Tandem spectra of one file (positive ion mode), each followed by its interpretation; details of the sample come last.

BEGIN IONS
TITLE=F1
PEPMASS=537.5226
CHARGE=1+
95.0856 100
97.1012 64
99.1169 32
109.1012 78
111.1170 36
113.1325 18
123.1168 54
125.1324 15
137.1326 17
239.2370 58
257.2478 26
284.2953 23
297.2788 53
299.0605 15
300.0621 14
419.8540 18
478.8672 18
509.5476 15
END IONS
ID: By mass alone: 137.1326 C10H17+, 125.1324 C9H17+, 123.1168 C9H15+, 113.1325 C8H17+, 111.1170 C8H15+, 109.1012 C8H13+, 99.1169 C7H15+, 97.1012 C7H13+, 95.0856 C7H11+. Candidate ion formulas, none certain: C35H69O3+ (score 0.48, explains 74%). Eluted at 63.8 min.

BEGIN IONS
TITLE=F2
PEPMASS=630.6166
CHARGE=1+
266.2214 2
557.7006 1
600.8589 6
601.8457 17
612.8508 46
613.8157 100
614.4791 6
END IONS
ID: Ion formula C42H80NO2+; adduct and structure open. A better scan would help confirm this. Some main peaks are unassigned, so the spectrum may be mixed. Eluted at 64.2 min.

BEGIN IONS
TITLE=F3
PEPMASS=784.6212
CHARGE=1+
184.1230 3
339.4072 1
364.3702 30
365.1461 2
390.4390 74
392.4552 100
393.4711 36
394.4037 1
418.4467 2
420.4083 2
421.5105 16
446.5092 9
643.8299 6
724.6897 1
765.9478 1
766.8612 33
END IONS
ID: Ion formula C45H87NO7P+; adduct and structure open. A better scan would help confirm this. Some main peaks are unassigned, so the spectrum may be mixed. Eluted at 63.9 min.

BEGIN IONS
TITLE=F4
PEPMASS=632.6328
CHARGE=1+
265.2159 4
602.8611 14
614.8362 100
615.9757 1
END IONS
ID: Likely inorganic or metal-containing ion. Estimated probability 0.80. Eluted at 64.0 min.

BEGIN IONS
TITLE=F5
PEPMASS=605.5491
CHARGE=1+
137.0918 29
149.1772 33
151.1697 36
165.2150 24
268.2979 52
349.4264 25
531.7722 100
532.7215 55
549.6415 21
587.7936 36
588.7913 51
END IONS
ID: Ion formula C39H73O4+; adduct and structure open. A better scan would help confirm this. Eluted at 64.0 min.

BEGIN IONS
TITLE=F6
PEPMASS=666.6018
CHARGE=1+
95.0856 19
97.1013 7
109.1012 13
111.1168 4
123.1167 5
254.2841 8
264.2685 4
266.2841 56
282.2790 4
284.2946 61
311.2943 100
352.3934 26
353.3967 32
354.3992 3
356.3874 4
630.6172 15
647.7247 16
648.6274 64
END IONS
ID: By mass alone: 109.1012 C8H13+, 97.1013 C7H13+, 95.0856 C7H11+. Eluted at 64.1 min.

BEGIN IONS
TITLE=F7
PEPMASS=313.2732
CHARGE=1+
95.0856 32 C7H11+
97.0649 1 C6H9O+
97.1013 10 C7H13+
103.0755 3 C5H11O2+
109.1012 20 C8H13+
111.1168 3 C8H15+
117.0911 2 C6H13O2+
121.1012 1 C9H13+
123.1169 8 C9H15+
131.1067 1
135.1169 1 C10H15+
137.1324 3 C10H17+
139.1123 1
151.1474 1
159.1372 1
239.2369 5 C16H31O+ (loss of C3H6O2)
257.2471 17 C16H33O2+ (loss of C3H4O)
313.2737 100 C19H37O3+ precursor
END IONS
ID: Likely the lipid MG 16:0 (C19H38O4, [M+H-H2O]+). Estimated probability 0.73. Eluted at 63.9 min.

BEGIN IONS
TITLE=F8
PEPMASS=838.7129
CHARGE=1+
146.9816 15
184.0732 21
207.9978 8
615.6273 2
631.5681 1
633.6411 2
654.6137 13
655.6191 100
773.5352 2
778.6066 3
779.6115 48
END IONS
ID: Best ion formula, uncertain: C50H96NO8+. This ion alone may not settle the call. Eluted at 63.8 min.

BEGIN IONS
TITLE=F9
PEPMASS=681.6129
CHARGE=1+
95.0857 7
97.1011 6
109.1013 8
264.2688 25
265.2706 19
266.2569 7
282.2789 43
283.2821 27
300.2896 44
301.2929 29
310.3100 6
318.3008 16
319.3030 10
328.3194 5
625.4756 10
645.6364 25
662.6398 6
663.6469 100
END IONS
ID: Best ion formula, uncertain: C41H81N2O5+. This ion alone may not settle the call. Eluted at 64.0 min.

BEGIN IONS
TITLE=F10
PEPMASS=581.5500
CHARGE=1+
95.0856 100 C7H11+
96.0890 27
97.1013 41 C7H13+
98.1046 13
109.1012 68 C8H13+
110.1045 20
111.1168 22 C8H15+
123.1168 37 C9H15+
124.1203 13
137.1324 17 C10H17+
239.2367 17 C16H31O+
240.2398 14
267.2682 13 C18H35O+
268.2712 10
296.2933 10
296.3309 10
326.3059 12
581.5419 61
END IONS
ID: Best ion formula, uncertain: C37H73O4+. A better scan would help confirm this. Estimated probability 0.78. Eluted at 64.1 min.

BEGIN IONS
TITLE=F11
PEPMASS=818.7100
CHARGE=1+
124.9998 3
184.0731 100 C5H15NO4P+
185.0767 30
186.0774 21
187.0808 2
END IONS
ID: Best ion formula, uncertain: C46H97N3O6P+. A better scan would help confirm this. Estimated probability 0.61. Eluted at 64.0 min.

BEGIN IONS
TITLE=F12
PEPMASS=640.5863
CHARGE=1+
264.2684 62 C18H34N+
266.2838 24 C18H36N+
284.2947 37 C18H38NO+
296.3321 15 C20H42N+
339.2903 13 C21H39O3+
341.3032 11 C21H41O3+
352.3935 59 C24H50N+
356.3509 12 C22H46NO2+
398.3996 67 C25H52NO2+
412.4143 34 C26H54NO2+
454.4634 8 C29H60NO2+
468.4772 76 C30H62NO2+
482.4911 18 C31H64NO2+
580.6025 10
594.6146 9
604.5969 8
606.6525 9
622.6076 100
END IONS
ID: Ion formula C39H78NO5+; adduct and structure open. Estimated probability 0.99. Eluted at 64.0 min.

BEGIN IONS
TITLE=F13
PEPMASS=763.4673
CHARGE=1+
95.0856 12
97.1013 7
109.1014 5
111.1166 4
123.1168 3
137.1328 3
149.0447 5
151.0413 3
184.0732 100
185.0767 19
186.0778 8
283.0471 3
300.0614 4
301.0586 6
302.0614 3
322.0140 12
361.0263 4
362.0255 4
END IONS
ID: By mass alone: 109.1014 C8H13+, 97.1013 C7H13+, 95.0856 C7H11+. Eluted at 63.9 min.

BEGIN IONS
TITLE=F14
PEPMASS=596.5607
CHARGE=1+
97.1012 15 C7H13+
111.1167 10 C8H15+
217.1217 7
239.2366 21 C16H31O+
240.2399 15
267.2679 36 C18H35O+
268.2712 27
272.2946 50 C17H38NO+
295.2996 24 C20H39O+
296.3028 35
300.3258 87 C19H42NO+
323.3298 9 C22H43O+
324.3351 19
328.3570 100 C21H46NO+
340.3562 6 C22H46NO+
344.3154 7 C20H42NO3+
356.3884 43 C23H50NO+
578.6284 11
END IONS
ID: Best ion formula, uncertain: C37H74NO4+. Estimated probability 0.83. Eluted at 64.0 min.

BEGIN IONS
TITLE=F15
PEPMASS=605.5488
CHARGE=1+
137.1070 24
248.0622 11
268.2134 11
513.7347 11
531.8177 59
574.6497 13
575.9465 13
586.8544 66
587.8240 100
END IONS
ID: Ion formula C39H73O4+; adduct and structure open. A better scan would help confirm this. Eluted at 64.1 min.

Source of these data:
Organism: Homo sapiens
Acquired on: LTQ Orbitrap Velos
Time: 0 h
Method: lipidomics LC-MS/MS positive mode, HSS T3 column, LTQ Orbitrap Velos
Material: primary human airway epithelial cells
Treatment: mock infection
Data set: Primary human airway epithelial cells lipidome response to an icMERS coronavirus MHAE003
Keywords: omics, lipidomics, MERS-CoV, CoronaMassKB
